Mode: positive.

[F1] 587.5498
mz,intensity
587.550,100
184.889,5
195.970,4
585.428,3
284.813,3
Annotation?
Composition C36H72N2NaO2+; not identified further. Another ion of the same compound would help confirm this. Eluted at 613 s.

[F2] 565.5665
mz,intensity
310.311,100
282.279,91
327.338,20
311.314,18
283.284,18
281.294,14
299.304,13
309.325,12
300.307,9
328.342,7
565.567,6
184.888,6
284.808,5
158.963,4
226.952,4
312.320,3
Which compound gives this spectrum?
[M+H]+ of C36H72N2O2; a weak lead is N-[2-(hexadecanoylamino)ethyl]octadecanamide, CCCCCCCCCCCCCCCCCC(=O)NCCNC(=O)CCCCCCCCCCCCCCC or something close to it. Likely class: Fatty Acyls. Eluted at 618 s.
Peak assignments: 281.294 C18H37N2+; 282.279 C18H36NO+; 299.304 C18H39N2O+; 309.325 C20H41N2+; 310.311 C20H40NO+; 327.338 C20H43N2O+; 565.567 C36H73N2O2+ precursor
Chance of each structure for C36H72N2O2 [M+H]+: 43% N-[2-(hexadecanoylamino)ethyl]octadecanamide, CCCCCCCCCCCCCCCCCC(=O)NCCNC(=O)CCCCCCCCCCCCCCC; 57% none of these

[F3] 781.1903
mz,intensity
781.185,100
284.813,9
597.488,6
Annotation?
Likely siloxane background ion. A better scan would help confirm this. Eluted at 628 s.

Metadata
Instrument: maXis
Study design: Untargeted LC-MS/MS metabolomics of commercial tea products (green, black, white, oolong, pu'er, matcha), comparing tea brewed in hot water for different times with ethanol-extracted dry tea leaves. Designed as a food metabolomics class project.
Sample metadata: method: C18 RP-UHPLC, maXis Impact HD, ESI positive; run type: blank
Data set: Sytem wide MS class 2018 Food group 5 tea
